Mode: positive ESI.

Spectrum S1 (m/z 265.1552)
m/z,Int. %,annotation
55.0552,6.0,C4H7+
72.0816,100.0,C4H10N+
120.0813,10.7,C8H10N+
166.0867,15.0,C9H12NO2+ (loss of C5H9NO)
265.1554,3.4,precursor
What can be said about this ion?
Likely Valylphenylalanine, CC(C)C(N)C(=O)NC(Cc1ccccc1)C(=O)O or a close isomer (C14H20N2O3, [M+H]+). Class: Carboxylic acids and derivatives. Retention 118 s.
Structure candidates for C14H20N2O3 [M+H]+, most likely first: Valylphenylalanine, CC(C)C(N)C(=O)NC(Cc1ccccc1)C(=O)O 0.77; other 0.23

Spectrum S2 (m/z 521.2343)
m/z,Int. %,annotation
86.0608,55.4,C4H8NO+
120.0813,19.4,C8H10N+
130.0503,34.5,C5H8NO3+
143.0819,24.4,C6H11N2O2+
147.0768,63.7,C5H11N2O3+
171.0769,26.7,C7H11N2O3+
177.1027,16.5,C10H13N2O+
187.0718,16.5,C7H11N2O4+
204.0985,32.4,C7H14N3O4+
317.1464,100.0,C12H21N4O6+
What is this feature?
Likely formula C23H32N6O8 ([M+H]+, ion C23H33N6O8+). Retention 109 s.
Structure candidates for C23H32N6O8 [M+H]+, most likely first: NCC(=O)NC(Cc1ccccc1)C(=O)N1CC(O)CC1C(=O)NCC(=O)NC(CCC(N)=O)C(=O)O (in silico) 0.21; other 0.79

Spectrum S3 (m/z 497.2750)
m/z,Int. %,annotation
70.0660,61.5,C4H8N+
84.0816,1.9,
86.0972,11.3,C5H12N+
116.0713,2.7,
127.0872,24.7,C6H11N2O+
133.0613,8.0,C4H9N2O3+
155.0820,26.0,C7H11N2O2+
213.0876,13.9,C9H13N2O4+
230.1142,100.0,C9H16N3O4+
268.1659,2.3,
Which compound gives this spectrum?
[M+H]+ of C22H36N6O7; a weak lead is CCC(C)C(NC(=O)C1CCCN1C(=O)CN)C(=O)N1CCCC1C(=O)NC(CC(N)=O)C(=O)O or something close to it. Class: Polypeptides. Retention 137 s.
Structure candidates for C22H36N6O7 [M+H]+, most likely first: CCC(C)C(NC(=O)C1CCCN1C(=O)CN)C(=O)N1CCCC1C(=O)NC(CC(N)=O)C(=O)O 0.20; CC(C)CC(NC(=O)C1CCCN1C(=O)CN)C(=O)N1CCCC1C(=O)NC(CC(N)=O)C(=O)O (in silico) 0.06; other 0.74

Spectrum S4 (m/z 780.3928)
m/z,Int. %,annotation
70.0660,100.0,C4H8N+
86.0608,11.0,C4H8NO+
127.0871,94.6,C6H11N2O+
155.0819,37.3,C7H11N2O2+
169.1338,20.4,C9H17N2O+
171.0768,16.1,C7H11N2O3+
181.1340,7.1,C10H17N2O+
203.1032,8.6,C8H15N2O4+
260.1250,6.9,C10H18N3O5+
268.1304,11.1,
Which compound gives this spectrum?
Tentative composition C34H54N9O12+. Class: Polypeptides. Retention 116 s.

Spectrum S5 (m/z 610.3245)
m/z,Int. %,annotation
70.0660,100.0,C4H8N+
86.0608,7.4,C4H8NO+
127.0871,23.8,C6H11N2O+
155.0819,13.8,C7H11N2O2+
171.0769,6.9,C7H11N2O3+
187.1083,26.4,C8H15N2O3+
244.1298,6.6,C10H18N3O4+
268.1292,6.3,C12H18N3O4+
357.1771,9.0,C15H25N4O6+
454.2310,15.5,C20H32N5O7+
What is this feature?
Tentative composition C27H44N7O9+. Class: Polypeptides. Retention 100 s.

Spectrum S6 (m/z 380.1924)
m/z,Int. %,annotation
72.0817,24.3,C4H10N+
110.0719,50.6,C5H8N3+
166.0617,8.2,C7H8N3O2+
171.1497,16.3,C9H19N2O+
176.0823,36.8,C9H10N3O+
204.0774,13.0,C10H10N3O2+
221.1039,100.0,C10H13N4O2+
249.0988,100.0,C11H13N4O3+
267.1095,8.1,C11H15N4O4+
380.1938,33.4,precursor
Which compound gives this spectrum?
Likely formula C17H25N5O5 ([M+H]+, ion C17H26N5O5+). Retention 115 s.

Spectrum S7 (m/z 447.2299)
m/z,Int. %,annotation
56.0504,18.5,C3H6N+
70.0660,96.3,C4H8N+
72.0816,32.7,C4H10N+
86.0972,100.0,C5H12N+
104.0535,53.0,C4H10NS+
183.1496,50.2,C10H19N2O+
201.1059,19.7,C9H17N2OS+
211.1445,19.8,C11H19N2O2+
316.1866,18.7,
342.1852,30.1,C16H28N3O3S+
What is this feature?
Likely formula C19H34N4O6S ([M+H]+, ion C19H35N4O6S+). Retention 128 s.

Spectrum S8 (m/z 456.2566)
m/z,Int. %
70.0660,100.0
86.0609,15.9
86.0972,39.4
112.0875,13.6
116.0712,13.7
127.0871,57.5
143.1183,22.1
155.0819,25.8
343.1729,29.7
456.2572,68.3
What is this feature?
By mass alone: 155.0819 C7H11N2O2+, 143.1183 C7H15N2O+, 127.0871 C6H11N2O+, 116.0712 C5H10NO2+, 112.0875 C5H10N3+, 86.0972 C5H12N+, 86.0609 C4H8NO+, 70.0660 C4H8N+. No formula scored well. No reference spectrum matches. Retention 103 s.

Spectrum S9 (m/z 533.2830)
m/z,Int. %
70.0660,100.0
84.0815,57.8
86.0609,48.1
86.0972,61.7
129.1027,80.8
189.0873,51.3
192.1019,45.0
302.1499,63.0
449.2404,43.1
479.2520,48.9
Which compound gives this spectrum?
Precursor loses 3 H2O to 479.2520. By mass alone: 129.1027 C6H13N2O+, 86.0972 C5H12N+, 86.0609 C4H8NO+, 84.0815 C5H10N+, 70.0660 C4H8N+. No formula scored well. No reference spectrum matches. Retention 103 s.

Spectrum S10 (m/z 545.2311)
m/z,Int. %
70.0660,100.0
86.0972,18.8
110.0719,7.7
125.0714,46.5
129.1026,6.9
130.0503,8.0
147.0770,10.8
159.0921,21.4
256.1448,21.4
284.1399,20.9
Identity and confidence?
By mass alone: 159.0921 C10H11N2+, 147.0770 C5H11N2O3+, 130.0503 C5H8NO3+, 129.1026 C6H13N2O+, 125.0714 C6H9N2O+, 86.0972 C5H12N+, 70.0660 C4H8N+. Formula candidates: C19H37N4O14+ 0.29. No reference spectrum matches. Retention 128 s.

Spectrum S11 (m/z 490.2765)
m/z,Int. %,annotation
70.0660,54.1,C4H8N+
86.0972,61.3,C5H12N+
116.0712,76.4,C5H10NO2+
212.1286,48.9,C11H18NO3+
216.1237,98.7,C10H18NO4+
230.1392,40.4,C11H20NO4+
263.1760,100.0,C15H23N2O2+
291.1708,76.8,
311.1971,76.6,C16H27N2O4+
406.2346,32.7,C21H32N3O5+ (loss of CH8O4)
Best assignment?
Likely formula C22H39N3O9 ([M+H]+, ion C22H40N3O9+). This scan alone may not settle the call. Retention 115 s.

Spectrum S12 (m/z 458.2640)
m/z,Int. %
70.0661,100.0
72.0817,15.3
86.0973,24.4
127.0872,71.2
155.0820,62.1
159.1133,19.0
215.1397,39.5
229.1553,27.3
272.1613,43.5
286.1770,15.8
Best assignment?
By mass alone: 159.1133 C7H15N2O2+, 155.0820 C7H11N2O2+, 127.0872 C6H11N2O+, 86.0973 C5H12N+, 72.0817 C4H10N+, 70.0661 C4H8N+. No formula scored well. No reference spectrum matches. Retention 133 s.

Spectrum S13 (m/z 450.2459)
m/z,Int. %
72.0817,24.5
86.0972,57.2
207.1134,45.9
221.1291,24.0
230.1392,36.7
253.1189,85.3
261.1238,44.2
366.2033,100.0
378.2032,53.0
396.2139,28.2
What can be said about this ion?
Reads as magnesium adduct ion (MgC18H39N4O5Cl+). Retention 126 s.

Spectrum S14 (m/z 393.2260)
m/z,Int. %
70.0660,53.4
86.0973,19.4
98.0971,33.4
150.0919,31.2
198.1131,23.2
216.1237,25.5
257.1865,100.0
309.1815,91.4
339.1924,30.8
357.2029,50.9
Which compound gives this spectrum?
By mass alone: 150.0919 C9H12NO+, 98.0971 C6H12N+, 86.0973 C5H12N+, 70.0660 C4H8N+. No formula scored well. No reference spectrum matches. Retention 135 s.

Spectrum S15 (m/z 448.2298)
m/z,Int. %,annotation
70.0660,73.0,C4H8N+
86.0972,71.4,C5H12N+
116.0712,100.0,C5H10NO2+
174.0766,46.9,C7H12NO4+
221.1290,85.1,C12H17N2O2+
249.1240,29.2,
251.1395,50.6,C13H19N2O3+
269.1503,37.0,C13H21N2O4+
287.1607,47.3,C13H23N2O5+
315.1558,34.6,C14H23N2O6+
Best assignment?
Tentative composition C19H34N3O9+. This scan alone may not settle the call. Retention 113 s.

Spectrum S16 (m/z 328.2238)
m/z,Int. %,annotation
55.0552,1.0,
69.0707,1.4,
70.0660,15.1,C4H8N+
72.0816,30.5,C4H10N+
86.0972,70.9,C5H12N+
116.0711,100.0,C5H10NO2+
185.1653,64.6,C10H21N2O+
213.1602,20.0,C11H21N2O2+
215.1394,1.6,
229.1550,1.1,
Best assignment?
[M+H]+ of C16H29N3O4; a weak lead is Leu-Val-Pro, CC(C)CC(N)C(=O)NC(C(=O)N1CCCC1C(=O)O)C(C)C or something close to it. Class: Carboxylic acids and derivatives. Retention 98 s.
Structure candidates for C16H29N3O4 [M+H]+, most likely first: Ile-Val-Pro, CCC(C)C(N)C(=O)NC(C(=O)N1CCCC1C(=O)O)C(C)C 0.10; Val-Ile-Pro, CCC(C)C(NC(=O)C(N)C(C)C)C(=O)N1CCCC1C(=O)O 0.08; Leu-Val-Pro, CC(C)CC(N)C(=O)NC(C(=O)N1CCCC1C(=O)O)C(C)C 0.06; Val-Leu-Pro, CC(C)CC(NC(=O)C(N)C(C)C)C(=O)N1CCCC1C(=O)O 0.04; other 0.72

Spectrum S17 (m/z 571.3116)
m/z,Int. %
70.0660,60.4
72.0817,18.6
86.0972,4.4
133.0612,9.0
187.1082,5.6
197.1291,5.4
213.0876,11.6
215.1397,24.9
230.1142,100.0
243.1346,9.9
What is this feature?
By mass alone: 72.0817 C4H10N+, 70.0660 C4H8N+. No formula scored well. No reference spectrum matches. Retention 133 s.

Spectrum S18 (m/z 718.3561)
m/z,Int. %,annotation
70.0660,100.0,C4H8N+
86.0972,20.6,C5H12N+
112.0875,22.7,C5H10N3+
183.1247,38.6,C8H15N4O+
183.1496,33.6,C10H19N2O+
211.1445,9.7,C11H19N2O2+
213.0878,16.1,
227.1148,19.5,C9H15N4O3+
255.1094,23.3,
272.1362,23.6,
Best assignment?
Tentative composition C29H52N9O10S+. Retention 104 s.

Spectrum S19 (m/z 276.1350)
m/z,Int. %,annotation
99.0560,9.2,C4H7N2O+
130.0656,4.5,C9H8N+
132.0812,5.5,C9H10N+
146.0604,12.2,C9H8NO+
159.0921,3.9,
187.0872,3.8,
188.0712,100.0,C11H10NO2+ (loss of C3H8N2O)
205.0978,48.2,C11H13N2O2+ (loss of C3H5NO)
230.1289,4.3,C13H16N3O+ (loss of CH2O2)
276.1349,10.1,precursor
What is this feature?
Likely Alanyl-tryptophan, CC(N)C(=O)NC(Cc1c[nH]c2ccccc12)C(=O)O or a close isomer (C14H17N3O3, [M+H]+). Class: Carboxylic acids and derivatives. Retention 117 s.
Structure candidates for C14H17N3O3 [M+H]+, most likely first: Alanyl-tryptophan, CC(N)C(=O)NC(Cc1c[nH]c2ccccc12)C(=O)O 0.74; other 0.26

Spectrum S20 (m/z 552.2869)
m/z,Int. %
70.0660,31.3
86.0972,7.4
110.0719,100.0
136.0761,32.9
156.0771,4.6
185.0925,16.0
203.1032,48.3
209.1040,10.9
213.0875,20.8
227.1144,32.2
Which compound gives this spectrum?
By mass alone: 136.0761 C8H10NO+, 110.0719 C5H8N3+, 86.0972 C5H12N+, 70.0660 C4H8N+. No formula scored well. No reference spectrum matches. Retention 87 s.

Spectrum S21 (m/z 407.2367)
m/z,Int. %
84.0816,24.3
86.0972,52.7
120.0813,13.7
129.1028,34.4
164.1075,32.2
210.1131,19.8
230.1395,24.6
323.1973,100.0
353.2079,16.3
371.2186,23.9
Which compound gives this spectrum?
By mass alone: 164.1075 C10H14NO+, 129.1028 C6H13N2O+, 120.0813 C8H10N+, 86.0972 C5H12N+, 84.0816 C5H10N+. No formula scored well. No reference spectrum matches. Retention 122 s.

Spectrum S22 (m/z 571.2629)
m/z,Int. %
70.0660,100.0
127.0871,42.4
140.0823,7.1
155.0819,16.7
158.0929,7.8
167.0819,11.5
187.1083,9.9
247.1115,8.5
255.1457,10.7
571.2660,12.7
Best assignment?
By mass alone: 158.0929 C6H12N3O2+, 155.0819 C7H11N2O2+, 140.0823 C6H10N3O+, 127.0871 C6H11N2O+, 70.0660 C4H8N+. No formula scored well. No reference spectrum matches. Retention 102 s.

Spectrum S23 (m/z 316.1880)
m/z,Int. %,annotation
60.0454,3.5,
70.0660,21.5,C4H8N+
72.0816,2.1,
86.0972,22.6,C5H12N+
87.0561,4.9,C3H7N2O+
116.0712,100.0,C5H10NO2+
128.1074,2.6,
129.1028,2.3,
173.1291,58.3,C8H17N2O2+
201.1241,8.9,C9H17N2O3+
What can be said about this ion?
Likely formula C14H25N3O5 ([M+H]+, ion C14H26N3O5+). Class: Carboxylic acids and derivatives. Retention 134 s.
Structure candidates for C14H25N3O5 [M+H]+, most likely first: Ser-Ile-Pro, CCC(C)C(NC(=O)C(N)CO)C(=O)N1CCCC1C(=O)O 0.22; Ser-Leu-Pro, CC(C)CC(NC(=O)C(N)CO)C(=O)N1CCCC1C(=O)O 0.17; other 0.61

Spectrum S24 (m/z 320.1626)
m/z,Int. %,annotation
70.0660,100.0,C4H8N+
75.0562,10.3,C2H7N2O+
86.0972,41.7,C5H12N+
104.0535,8.9,
127.0870,8.1,C6H11N2O+
143.1183,59.4,C7H15N2O+
150.0587,23.2,
155.0819,17.0,C7H11N2O2+
171.1132,8.6,C8H15N2O2+
320.1613,9.2,precursor
Identity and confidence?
Likely formula C16H21N3O4 ([M+H]+, ion C16H22N3O4+). Retention 127 s.
Structure candidates for C16H21N3O4 [M+H]+, most likely first: Pro-Gly-Phe, O=C(CNC(=O)C1CCCN1)NC(Cc1ccccc1)C(=O)O 0.14; Phe-Pro-Gly, NC(Cc1ccccc1)C(=O)N1CCCC1C(=O)NCC(=O)O 0.08; Gly-Pro-Phe, NCC(=O)N1CCCC1C(=O)NC(Cc1ccccc1)C(=O)O 0.06; other 0.72

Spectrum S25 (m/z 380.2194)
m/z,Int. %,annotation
55.0552,3.3,
70.0660,5.3,C4H8N+
72.0816,100.0,C4H10N+
86.0972,3.5,
136.0762,6.7,C8H10NO+
165.0551,4.1,C9H9O3+
171.1496,73.7,C9H19N2O+
182.0817,8.7,C9H12NO3+
199.1446,26.0,C10H19N2O2+
281.1502,3.9,
Identity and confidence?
Likely Val-Val-Tyr, CC(C)C(N)C(=O)NC(C(=O)NC(Cc1ccc(O)cc1)C(=O)O)C(C)C or a close isomer (C19H29N3O5, [M+H]+). Class: Polypeptides. Retention 128 s.
Structure candidates for C19H29N3O5 [M+H]+, most likely first: Val-Val-Tyr, CC(C)C(N)C(=O)NC(C(=O)NC(Cc1ccc(O)cc1)C(=O)O)C(C)C 0.71; other 0.29

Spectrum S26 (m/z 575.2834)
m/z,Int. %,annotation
70.0660,100.0,C4H8N+
86.0973,9.0,C5H12N+
120.0813,28.0,C8H10N+
129.1027,10.7,C6H13N2O+
130.0503,7.9,C5H8NO3+
147.0768,13.0,C5H11N2O3+
217.1342,27.1,C13H17N2O+
226.1188,9.7,C10H16N3O3+
245.1292,13.3,C14H17N2O2+
331.1623,10.3,C13H23N4O6+
What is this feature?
Likely NC(=O)CCC(NC(=O)C1CCCN1C(=O)C1CCCN1C(=O)C(N)Cc1ccccc1)C(=O)NC(CO)C(=O)O or a close isomer (C27H38N6O8, [M+H]+). Class: Polypeptides. Retention 101 s.
Structure candidates for C27H38N6O8 [M+H]+, most likely first: NC(=O)CCC(NC(=O)C1CCCN1C(=O)C1CCCN1C(=O)C(N)Cc1ccccc1)C(=O)NC(CO)C(=O)O 0.71; other 0.29

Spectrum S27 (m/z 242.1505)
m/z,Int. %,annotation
70.0660,1.8,
84.0452,35.4,C4H6NO+
86.0972,96.4,C5H12N+
113.0715,3.6,
129.0663,15.4,C5H9N2O2+
141.0663,12.9,C6H9N2O2+
152.1077,2.0,
197.1291,93.8,C10H17N2O2+ (loss of CH3NO)
225.1240,100.0,C11H17N2O3+ (loss of NH3)
242.1509,2.9,precursor
Best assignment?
[M+H]+ of C11H19N3O3; a weak lead is CC(C)CC1NC(=O)C(CCC(N)=O)NC1=O or something close to it. Class: Carboxylic acids and derivatives. Retention 136 s.
Structure candidates for C11H19N3O3 [M+H]+, most likely first: CC(C)CC1NC(=O)C(CCC(N)=O)NC1=O 0.64; 3-(5-butan-2-yl-3,6-dioxopiperazin-2-yl)propanamide, CCC(C)C1NC(=O)C(CCC(N)=O)NC1=O (in silico) 0.03; other 0.33

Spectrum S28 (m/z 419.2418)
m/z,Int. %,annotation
70.0660,100.0,C4H8N+
86.0972,51.9,C5H12N+
112.0875,34.0,C5H10N3+
116.0712,26.8,C5H10NO2+
120.0813,15.3,C8H10N+
140.0822,14.8,C6H10N3O+
157.1089,30.4,C6H13N4O+
217.1341,20.3,C13H17N2O+
259.1560,56.4,C14H19N4O+
419.2415,74.0,precursor
What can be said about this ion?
Likely Arg-Phe-Pro, NC(N)=NCCCC(N)C(=O)NC(Cc1ccccc1)C(=O)N1CCCC1C(=O)O or a close isomer (C20H30N6O4, [M+H]+). Class: Carboxylic acids and derivatives. Retention 107 s.
Structure candidates for C20H30N6O4 [M+H]+, most likely first: Arg-Phe-Pro, NC(N)=NCCCC(N)C(=O)NC(Cc1ccccc1)C(=O)N1CCCC1C(=O)O 0.73; other 0.27

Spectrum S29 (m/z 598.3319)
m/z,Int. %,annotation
70.0660,71.2,C4H8N+
72.0816,100.0,C4H10N+
112.0875,19.2,C5H10N3+
129.1026,46.6,C6H13N2O+
209.0924,12.3,C10H13N2O3+
240.1452,14.0,C9H22NO6+
268.1408,25.6,
308.1357,15.0,
379.2101,16.5,
598.3331,20.2,precursor
What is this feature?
Likely formula C25H43N9O8 ([M+H]+, ion C25H44N9O8+). Retention 107 s.
Structure candidates for C25H43N9O8 [M+H]+, most likely first: CC(C)C(NC(=O)CNC(=O)C(CCCNC(=N)N)NC(=O)C1CCC(=O)N1)C(=O)NC(C(=O)NCC(=O)O)C(C)C (in silico) 0.12; other 0.88

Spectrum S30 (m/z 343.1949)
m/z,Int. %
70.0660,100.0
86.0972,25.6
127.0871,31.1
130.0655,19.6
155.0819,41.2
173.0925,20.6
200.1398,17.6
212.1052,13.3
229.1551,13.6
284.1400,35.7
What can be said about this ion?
By mass alone: 173.0925 C7H13N2O3+, 130.0655 C9H8N+, 127.0871 C6H11N2O+, 86.0972 C5H12N+, 70.0660 C4H8N+. No formula scored well. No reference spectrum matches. Retention 85 s.

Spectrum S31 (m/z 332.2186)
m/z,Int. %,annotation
72.0817,15.8,C4H10N+
74.0609,7.8,C3H8NO+
86.0972,8.5,C5H12N+
101.0716,14.5,C4H9N2O+
128.1075,7.1,C7H14NO+
129.1027,6.6,C6H13N2O+
132.1024,3.5,
173.1290,100.0,C8H17N2O2+
187.1446,12.3,C9H19N2O2+
201.1240,25.0,C9H17N2O3+
Annotation?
Likely formula C15H29N3O5 ([M+H]+, ion C15H30N3O5+). Retention 109 s.
Structure candidates for C15H29N3O5 [M+H]+, most likely first: Thr-Val-Leu, CC(C)CC(NC(=O)C(NC(=O)C(N)C(C)O)C(C)C)C(=O)O 0.20; Thr-Val-Ile, CCC(C)C(NC(=O)C(NC(=O)C(N)C(C)O)C(C)C)C(=O)O 0.14; other 0.66

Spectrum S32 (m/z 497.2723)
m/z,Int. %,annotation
70.0660,68.8,C4H8N+
86.0972,9.4,C5H12N+
127.0871,29.2,C6H11N2O+
133.0612,9.0,C4H9N2O3+
155.0819,27.1,C7H11N2O2+
188.0711,6.2,C11H10NO2+
213.0875,12.9,C9H13N2O4+
230.1141,100.0,C9H16N3O4+
240.1711,2.2,
268.1663,2.2,
Best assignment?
[M+H]+ of C22H36N6O7; a weak lead is CCC(C)C(NC(=O)C1CCCN1C(=O)CN)C(=O)N1CCCC1C(=O)NC(CC(N)=O)C(=O)O or something close to it. Class: Polypeptides. Retention 100 s.
Structure candidates for C22H36N6O7 [M+H]+, most likely first: CCC(C)C(NC(=O)C1CCCN1C(=O)CN)C(=O)N1CCCC1C(=O)NC(CC(N)=O)C(=O)O 0.20; CC(C)CC(NC(=O)C1CCCN1C(=O)CN)C(=O)N1CCCC1C(=O)NC(CC(N)=O)C(=O)O (in silico) 0.06; other 0.74

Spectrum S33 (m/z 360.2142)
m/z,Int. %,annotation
70.0660,23.7,C4H8N+
72.0816,58.6,C4H10N+
86.0972,100.0,C5H12N+
102.0556,15.4,C4H8NO2+
116.0712,25.6,C5H10NO2+
132.1023,95.1,C6H14NO2+
183.1133,78.6,C9H15N2O2+
201.1239,74.0,C9H17N2O3+
211.1082,17.8,C10H15N2O3+
229.1188,15.7,C10H17N2O4+
Annotation?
[M+H]+ of C16H29N3O6; a weak lead is Glu-Val-Ile, CCC(C)C(NC(=O)C(NC(=O)C(N)CCC(=O)O)C(C)C)C(=O)O or something close to it. Retention 130 s.
Structure candidates for C16H29N3O6 [M+H]+, most likely first: Glu-Val-Ile, CCC(C)C(NC(=O)C(NC(=O)C(N)CCC(=O)O)C(C)C)C(=O)O 0.25; Glu-Val-Leu, CC(C)CC(NC(=O)C(NC(=O)C(N)CCC(=O)O)C(C)C)C(=O)O 0.13; other 0.62

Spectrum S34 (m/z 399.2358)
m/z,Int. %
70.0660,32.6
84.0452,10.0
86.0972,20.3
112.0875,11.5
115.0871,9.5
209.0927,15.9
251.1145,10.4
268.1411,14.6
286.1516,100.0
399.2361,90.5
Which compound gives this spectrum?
Reads as magnesium adduct ion (MgC18H35N2O6+). Retention 115 s.

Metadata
Species: Bacteroides thetaiotaomicron
Mass spectrometer: Q Exactive
Treatment: chemical mixture added
Extract: methanol-water 1:1
Method: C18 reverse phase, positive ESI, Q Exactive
Strain: VPI-5482
Time: 24 h
Dataset: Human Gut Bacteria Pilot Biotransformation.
Tags: biotransformation, hamburger
